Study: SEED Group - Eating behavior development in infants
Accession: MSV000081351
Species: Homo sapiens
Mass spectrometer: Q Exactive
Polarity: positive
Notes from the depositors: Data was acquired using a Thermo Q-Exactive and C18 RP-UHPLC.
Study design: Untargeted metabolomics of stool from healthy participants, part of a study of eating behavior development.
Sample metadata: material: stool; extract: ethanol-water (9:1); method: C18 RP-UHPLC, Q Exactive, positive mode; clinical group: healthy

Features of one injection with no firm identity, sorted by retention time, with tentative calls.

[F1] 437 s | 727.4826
87.0441 = 5 C4H7O2+; 89.0598 = 12 C4H9O2+; 103.0390 = 11 C4H7O3+; 133.0859 = 6; 255.2318 = 100 C16H31O2+; 256.2351 = 7
Annotation: Ion formula probably C36H71O14+. Estimated probability 0.89.

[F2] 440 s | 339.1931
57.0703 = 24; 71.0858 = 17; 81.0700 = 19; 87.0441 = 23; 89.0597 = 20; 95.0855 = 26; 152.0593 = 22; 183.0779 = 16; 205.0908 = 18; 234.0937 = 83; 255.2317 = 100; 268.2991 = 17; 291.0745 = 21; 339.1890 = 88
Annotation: Fragments with one fitting formula: 95.0855 C7H11+, 89.0597 C4H9O2+, 87.0441 C4H7O2+, 81.0700 C6H9+, 71.0858 C5H11+, 57.0703 C4H9+. Often a marker: 89.0597 (polyethylene glycol unit); isomers are possible.

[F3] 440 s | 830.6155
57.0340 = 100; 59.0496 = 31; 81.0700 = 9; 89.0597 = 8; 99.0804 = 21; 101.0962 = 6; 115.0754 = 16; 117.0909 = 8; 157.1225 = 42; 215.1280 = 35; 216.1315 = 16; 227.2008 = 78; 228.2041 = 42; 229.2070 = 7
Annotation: Fragments with one fitting formula: 157.1225 C9H17O2+, 117.0909 C6H13O2+, 115.0754 C6H11O2+, 101.0962 C6H13O+, 99.0804 C6H11O+, 89.0597 C4H9O2+, 81.0700 C6H9+, 59.0496 C3H7O+, 57.0340 C3H5O+.

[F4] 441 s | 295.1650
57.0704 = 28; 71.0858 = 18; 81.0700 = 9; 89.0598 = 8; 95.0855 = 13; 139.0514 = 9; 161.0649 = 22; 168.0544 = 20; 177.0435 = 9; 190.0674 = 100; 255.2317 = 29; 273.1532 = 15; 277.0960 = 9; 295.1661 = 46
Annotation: Fragments with one fitting formula: 95.0855 C7H11+, 89.0598 C4H9O2+, 81.0700 C6H9+, 71.0858 C5H11+, 57.0704 C4H9+.

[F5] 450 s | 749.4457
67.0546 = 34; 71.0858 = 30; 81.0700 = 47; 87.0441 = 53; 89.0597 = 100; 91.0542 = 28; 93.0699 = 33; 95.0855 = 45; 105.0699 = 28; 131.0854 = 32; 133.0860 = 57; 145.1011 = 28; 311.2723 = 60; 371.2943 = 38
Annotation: Candidate ion formulas, none certain: C41H65O12+, score 0.57. The first would be C41H64O12 as [M+H]+. Under C41H65O12+: main product ions: 371.2943 C25H39O2+, 311.2723 C23H35+, 145.1011 C11H13+, 131.0854 C10H11+, 105.0699 C8H9+, 95.0855 C7H11+, 93.0699 C7H9+, 91.0542 C7H7+, 87.0441 C4H7O2+, 81.0700 C6H9+, 71.0858 C5H11+, 67.0546 C5H7+.

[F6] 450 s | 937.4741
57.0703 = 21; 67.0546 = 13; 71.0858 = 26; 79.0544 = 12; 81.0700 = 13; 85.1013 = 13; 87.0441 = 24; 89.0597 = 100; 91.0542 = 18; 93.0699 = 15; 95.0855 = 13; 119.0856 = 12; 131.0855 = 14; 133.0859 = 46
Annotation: Fragments with one fitting formula: 131.0855 C10H11+, 119.0856 C9H11+, 95.0855 C7H11+, 93.0699 C7H9+, 91.0542 C7H7+, 89.0597 C4H9O2+, 87.0441 C4H7O2+, 85.1013 C6H13+, 81.0700 C6H9+, 79.0544 C6H7+, 71.0858 C5H11+, 67.0546 C5H7+, 57.0703 C4H9+. Often a marker: 91.0542 (benzyl or tropylium), 89.0597 (polyethylene glycol unit); isomers are possible.

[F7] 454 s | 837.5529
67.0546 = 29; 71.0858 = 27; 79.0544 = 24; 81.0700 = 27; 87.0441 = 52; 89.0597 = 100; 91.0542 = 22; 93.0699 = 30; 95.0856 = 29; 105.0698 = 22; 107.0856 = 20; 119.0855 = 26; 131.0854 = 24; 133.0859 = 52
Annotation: Fragments with one fitting formula: 131.0854 C10H11+, 119.0855 C9H11+, 107.0856 C8H11+, 105.0698 C8H9+, 95.0856 C7H11+, 93.0699 C7H9+, 91.0542 C7H7+, 89.0597 C4H9O2+, 87.0441 C4H7O2+, 81.0700 C6H9+, 79.0544 C6H7+, 71.0858 C5H11+, 67.0546 C5H7+. Often a marker: 91.0542 (benzyl or tropylium), 89.0597 (polyethylene glycol unit); isomers are possible.

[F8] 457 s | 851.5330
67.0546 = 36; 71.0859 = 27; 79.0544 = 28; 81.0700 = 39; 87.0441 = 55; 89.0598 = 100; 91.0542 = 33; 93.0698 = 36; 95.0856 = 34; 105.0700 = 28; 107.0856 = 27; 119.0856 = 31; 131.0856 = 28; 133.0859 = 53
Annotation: Fragments with one fitting formula: 131.0856 C10H11+, 119.0856 C9H11+, 107.0856 C8H11+, 105.0700 C8H9+, 95.0856 C7H11+, 93.0698 C7H9+, 91.0542 C7H7+, 89.0598 C4H9O2+, 87.0441 C4H7O2+, 81.0700 C6H9+, 79.0544 C6H7+, 71.0859 C5H11+, 67.0546 C5H7+. Often a marker: 91.0542 (benzyl or tropylium), 89.0598 (polyethylene glycol unit); isomers are possible.

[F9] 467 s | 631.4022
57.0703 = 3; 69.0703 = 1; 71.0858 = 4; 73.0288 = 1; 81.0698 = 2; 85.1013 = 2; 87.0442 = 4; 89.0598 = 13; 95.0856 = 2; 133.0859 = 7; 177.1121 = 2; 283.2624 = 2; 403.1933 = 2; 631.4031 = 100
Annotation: Fragments with one fitting formula: 95.0856 C7H11+, 89.0598 C4H9O2+, 87.0442 C4H7O2+, 85.1013 C6H13+, 81.0698 C6H9+, 73.0288 C3H5O2+, 71.0858 C5H11+, 69.0703 C5H9+, 57.0703 C4H9+. Often a marker: 89.0598 (polyethylene glycol unit); isomers are possible.

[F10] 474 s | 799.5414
87.0442 = 5 C4H7O2+; 89.0597 = 13 C4H9O2+; 103.0390 = 11 C4H7O3+; 133.0859 = 8; 283.2628 = 100 C18H35O2+; 284.2661 = 7
Annotation: [M+H]+ of C40H78O15; a weak lead is CCCCCCCCCCCCCCCC(=O)OCCOCCOCCOCCOCCOCCOCCOCCOCCOCCOCCOCC(=O)O or something close to it. Estimated probability 0.52.
Possible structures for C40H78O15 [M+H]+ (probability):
- CCCCCCCCCCCCCCCC(=O)OCCOCCOCCOCCOCCOCCOCCOCCOCCOCCOCCOCC(=O)O, p=52%
- something else, p=48%

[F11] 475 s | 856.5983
81.0701 = 5 C6H9+; 87.0441 = 4 C4H7O2+; 89.0597 = 13 C4H9O2+; 133.0860 = 6; 215.1280 = 46 C11H19O4+; 255.2318 = 100 C16H31O2+; 256.2350 = 5; 259.1537 = 5 C13H23O5+
Annotation: Ion C43H86NO15+, likely [M+NH4]+ of C43H82O15; structure open. Estimated probability 0.87.
Possible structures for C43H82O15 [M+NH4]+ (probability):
- CCCCCCCCCCCCCC(=O)OCCOCCOCCOCCOCCOCCOCCOCCOCCOCCOC(=O)CCCCCCCC(=O)O (in silico), p=13%
- something else, p=87%

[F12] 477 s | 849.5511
57.0704 = 6 C4H9+; 59.0496 = 11 C3H7O+; 79.0545 = 5 C6H7+; 81.0701 = 7 C6H9+; 87.0442 = 7 C4H7O2+; 89.0598 = 18 C4H9O2+; 91.0543 = 6 C7H7+; 95.0855 = 7 C7H11+; 133.0860 = 10; 171.1380 = 12 C10H19O2+; 199.1696 = 9 C12H23O2+; 200.1729 = 6; 497.2265 = 5; 849.5554 = 100 C42H82NaO15+ precursor
Annotation: Ion C42H82NaO15+, likely [M+Na]+ of C42H82O15; structure open. Another ion of the same compound would help confirm this. Estimated probability 0.76.

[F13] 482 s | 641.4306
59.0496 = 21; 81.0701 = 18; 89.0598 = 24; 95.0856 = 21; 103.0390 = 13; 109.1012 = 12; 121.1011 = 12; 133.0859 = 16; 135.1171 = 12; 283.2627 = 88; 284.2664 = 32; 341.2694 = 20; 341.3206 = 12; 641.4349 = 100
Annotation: Fragments with one fitting formula: 135.1171 C10H15+, 121.1011 C9H13+, 109.1012 C8H13+, 103.0390 C4H7O3+, 95.0856 C7H11+, 89.0598 C4H9O2+, 81.0701 C6H9+, 59.0496 C3H7O+. Often a marker: 89.0598 (polyethylene glycol unit); isomers are possible.

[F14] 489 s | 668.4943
57.0703 = 4 C4H9+; 59.0496 = 5 C3H7O+; 143.1067 = 21 C8H15O2+; 171.1380 = 100 C10H19O2+; 172.1413 = 4; 199.1693 = 98 C12H23O2+; 200.1726 = 5; 227.2007 = 20 C14H27O2+
Annotation: [M+NH4]+ of C34H66O11; best candidate, uncertain: CCCCCCCCCC(=O)OCCOCCOCCOCCOCCOCCOCCOCCOC(=O)CCCCCCC. Estimated probability 0.52.
Possible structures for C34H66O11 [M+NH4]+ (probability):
- CCCCCCCCCC(=O)OCCOCCOCCOCCOCCOCCOCCOCCOC(=O)CCCCCCC, p=52%
- CCCCCCCCCC(=O)OCCOCCOCCOCCOCCOCCOCCOCCOC(=O)C(CC)CCCC, p=18%
- something else, p=30%

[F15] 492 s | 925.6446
67.0545 = 57 C5H7+; 79.0544 = 49 C6H7+; 81.0700 = 64 C6H9+; 87.0441 = 53 C4H7O2+; 89.0597 = 100 C4H9O2+; 91.0543 = 41 C7H7+; 93.0699 = 64 C7H9+; 95.0855 = 63 C7H11+; 107.0856 = 39 C8H11+; 119.0856 = 45 C9H11+; 121.1011 = 44 C9H13+; 131.0855 = 42 C10H11+; 133.0859 = 44; 227.2004 = 40 C14H27O2+
Annotation: [M+Na]+ of C46H94O16; a weak lead is CCCCCCCCCCCCCCCCOCCOCCOCCOCCOCCOCCOCCOCCOCCOCCOCCOCCOCCOCCOCCO or something close to it. Another ion of the same compound would help confirm this. Estimated probability 0.50.

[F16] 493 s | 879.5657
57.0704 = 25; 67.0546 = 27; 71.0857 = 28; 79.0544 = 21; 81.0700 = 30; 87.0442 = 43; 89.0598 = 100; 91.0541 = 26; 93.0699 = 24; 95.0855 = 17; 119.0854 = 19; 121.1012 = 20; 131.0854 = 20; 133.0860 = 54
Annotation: Fragments with one fitting formula: 131.0854 C10H11+, 121.1012 C9H13+, 119.0854 C9H11+, 95.0855 C7H11+, 93.0699 C7H9+, 91.0541 C7H7+, 89.0598 C4H9O2+, 87.0442 C4H7O2+, 81.0700 C6H9+, 79.0544 C6H7+, 71.0857 C5H11+, 67.0546 C5H7+, 57.0704 C4H9+. Often a marker: 91.0541 (benzyl or tropylium), 89.0598 (polyethylene glycol unit); isomers are possible.

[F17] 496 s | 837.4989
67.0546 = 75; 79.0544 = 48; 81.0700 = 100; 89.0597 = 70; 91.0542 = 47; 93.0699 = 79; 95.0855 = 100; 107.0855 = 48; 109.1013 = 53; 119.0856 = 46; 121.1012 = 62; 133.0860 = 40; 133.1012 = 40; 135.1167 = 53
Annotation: Fragments with one fitting formula: 135.1167 C10H15+, 121.1012 C9H13+, 119.0856 C9H11+, 109.1013 C8H13+, 107.0855 C8H11+, 95.0855 C7H11+, 93.0699 C7H9+, 91.0542 C7H7+, 89.0597 C4H9O2+, 81.0700 C6H9+, 79.0544 C6H7+, 67.0546 C5H7+. Often a marker: 91.0542 (benzyl or tropylium), 89.0597 (polyethylene glycol unit); isomers are possible.

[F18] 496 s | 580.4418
71.0858 = 5 C5H11+; 143.1067 = 97 C8H15O2+; 171.1380 = 56 C10H19O2+; 199.1692 = 55 C12H23O2+; 227.2007 = 100 C14H27O2+; 228.2037 = 5; 297.2780 = 5 C19H37O2+
Annotation: Likely CCCCCCCCCCCC(=O)OCCOCCOCCOCCOCCOCCOC(=O)CCCCC or a close isomer (C30H58O9, [M+NH4]+). Estimated probability 0.73.
Possible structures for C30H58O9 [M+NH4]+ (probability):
- CCCCCCCCCCCC(=O)OCCOCCOCCOCCOCCOCCOC(=O)CCCCC, p=73%
- something else, p=27%

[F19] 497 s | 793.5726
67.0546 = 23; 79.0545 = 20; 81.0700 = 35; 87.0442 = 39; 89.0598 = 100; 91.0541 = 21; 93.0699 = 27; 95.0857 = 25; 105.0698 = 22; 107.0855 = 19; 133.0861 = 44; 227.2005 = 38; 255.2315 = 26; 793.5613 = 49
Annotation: Fragments with one fitting formula: 107.0855 C8H11+, 105.0698 C8H9+, 95.0857 C7H11+, 93.0699 C7H9+, 91.0541 C7H7+, 89.0598 C4H9O2+, 87.0442 C4H7O2+, 81.0700 C6H9+, 79.0545 C6H7+, 67.0546 C5H7+. Often a marker: 91.0541 (benzyl or tropylium), 89.0598 (polyethylene glycol unit); isomers are possible.

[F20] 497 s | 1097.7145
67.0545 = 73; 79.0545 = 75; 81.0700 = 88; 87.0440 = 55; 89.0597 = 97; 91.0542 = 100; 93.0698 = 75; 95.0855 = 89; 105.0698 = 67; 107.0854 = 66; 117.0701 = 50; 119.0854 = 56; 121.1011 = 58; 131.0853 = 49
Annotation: Fragments with one fitting formula: 131.0853 C10H11+, 121.1011 C9H13+, 119.0854 C9H11+, 117.0701 C9H9+, 107.0854 C8H11+, 105.0698 C8H9+, 95.0855 C7H11+, 93.0698 C7H9+, 91.0542 C7H7+, 89.0597 C4H9O2+, 87.0440 C4H7O2+, 81.0700 C6H9+, 79.0545 C6H7+, 67.0545 C5H7+. Often a marker: 91.0542 (benzyl or tropylium), 89.0597 (polyethylene glycol unit); isomers are possible.

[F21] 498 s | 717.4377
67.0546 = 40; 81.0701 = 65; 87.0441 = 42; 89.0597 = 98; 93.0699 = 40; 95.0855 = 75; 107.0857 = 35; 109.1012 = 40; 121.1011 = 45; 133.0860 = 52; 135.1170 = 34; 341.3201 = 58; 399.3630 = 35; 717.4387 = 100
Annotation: Fragments with one fitting formula: 135.1170 C10H15+, 121.1011 C9H13+, 109.1012 C8H13+, 107.0857 C8H11+, 95.0855 C7H11+, 93.0699 C7H9+, 89.0597 C4H9O2+, 87.0441 C4H7O2+, 81.0701 C6H9+, 67.0546 C5H7+. Often a marker: 89.0597 (polyethylene glycol unit); isomers are possible.

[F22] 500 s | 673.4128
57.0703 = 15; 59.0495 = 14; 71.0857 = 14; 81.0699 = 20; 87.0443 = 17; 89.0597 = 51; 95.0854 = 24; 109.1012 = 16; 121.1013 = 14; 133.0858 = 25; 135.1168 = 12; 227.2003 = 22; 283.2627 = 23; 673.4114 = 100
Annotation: Candidate ion formulas, none certain: C35H61O12+, score 0.18. Fragments with one fitting formula: 135.1168 C10H15+, 121.1013 C9H13+, 109.1012 C8H13+, 95.0854 C7H11+, 89.0597 C4H9O2+, 87.0443 C4H7O2+, 81.0699 C6H9+, 71.0857 C5H11+, 59.0495 C3H7O+, 57.0703 C4H9+. Often a marker: 89.0597 (polyethylene glycol unit); isomers are possible.

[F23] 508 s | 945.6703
87.0441 = 6 C4H7O2+; 89.0597 = 24 C4H9O2+; 133.0859 = 14; 311.2938 = 100 C20H39O2+; 312.2971 = 9
Annotation: Ion formula probably C48H97O17+. Estimated probability 0.80.

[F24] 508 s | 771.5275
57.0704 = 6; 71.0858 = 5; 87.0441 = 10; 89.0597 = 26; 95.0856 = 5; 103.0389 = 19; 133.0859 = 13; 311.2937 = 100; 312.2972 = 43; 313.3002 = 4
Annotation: Fragments with one fitting formula: 103.0389 C4H7O3+, 89.0597 C4H9O2+, 87.0441 C4H7O2+, 71.0858 C5H11+, 57.0704 C4H9+. Often a marker: 89.0597 (polyethylene glycol unit); isomers are possible.

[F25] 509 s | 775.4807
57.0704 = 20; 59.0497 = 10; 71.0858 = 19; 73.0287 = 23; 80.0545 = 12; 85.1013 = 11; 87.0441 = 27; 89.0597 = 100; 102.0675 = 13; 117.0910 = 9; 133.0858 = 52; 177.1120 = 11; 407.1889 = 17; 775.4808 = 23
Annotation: Fragments with one fitting formula: 117.0910 C6H13O2+, 89.0597 C4H9O2+, 87.0441 C4H7O2+, 85.1013 C6H13+, 73.0287 C3H5O2+, 71.0858 C5H11+, 59.0497 C3H7O+, 57.0704 C4H9+. Often a marker: 89.0597 (polyethylene glycol unit); isomers are possible.

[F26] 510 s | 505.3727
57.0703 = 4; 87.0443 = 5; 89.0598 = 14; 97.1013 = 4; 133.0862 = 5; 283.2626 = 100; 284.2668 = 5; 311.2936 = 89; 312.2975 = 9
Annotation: Candidate ion formulas, none certain: C27H53O8+, score 0.77. The first would be C27H52O8 as [M+H]+. Under C27H53O8+: fragments: 311.2936 C20H39O2+, 283.2626 C18H35O2+, 97.1013 C7H13+, 87.0443 C4H7O2+, 57.0703 C4H9+.

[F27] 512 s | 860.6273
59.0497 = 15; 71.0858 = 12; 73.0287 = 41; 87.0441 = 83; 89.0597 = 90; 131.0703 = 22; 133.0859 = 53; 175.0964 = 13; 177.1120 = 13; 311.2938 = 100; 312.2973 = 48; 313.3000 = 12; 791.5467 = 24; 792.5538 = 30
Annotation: Fragments with one fitting formula: 131.0703 C6H11O3+, 89.0597 C4H9O2+, 87.0441 C4H7O2+, 73.0287 C3H5O2+, 71.0858 C5H11+, 59.0497 C3H7O+. Often a marker: 89.0597 (polyethylene glycol unit); isomers are possible.

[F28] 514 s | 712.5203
89.0597 = 10 C4H9O2+; 103.0390 = 18 C4H7O3+; 133.0859 = 6; 171.1379 = 5 C10H19O2+; 227.2007 = 4 C14H27O2+; 311.2938 = 100 C20H39O2+; 312.2970 = 8; 369.3000 = 10 C22H41O4+
Annotation: Likely CCCCCCCCCCCCCCCCCC(=O)OCCOCCOCCOCCOCCOCCOCCOCCOCC(=O)O or a close isomer (C36H70O12, [M+NH4]+). Estimated probability 0.71.
Possible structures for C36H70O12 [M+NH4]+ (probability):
- CCCCCCCCCCCCCCCCCC(=O)OCCOCCOCCOCCOCCOCCOCCOCCOCC(=O)O, p=71%
- something else, p=29%

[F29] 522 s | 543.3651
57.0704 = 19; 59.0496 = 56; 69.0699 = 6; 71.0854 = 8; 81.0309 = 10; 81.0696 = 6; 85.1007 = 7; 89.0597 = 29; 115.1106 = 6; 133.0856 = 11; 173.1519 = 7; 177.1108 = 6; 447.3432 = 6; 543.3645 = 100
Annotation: Fragments with one fitting formula: 89.0597 C4H9O2+, 85.1007 C6H13+, 81.0696 C6H9+, 71.0854 C5H11+, 69.0699 C5H9+, 59.0496 C3H7O+, 57.0704 C4H9+. Often a marker: 89.0597 (polyethylene glycol unit); isomers are possible.
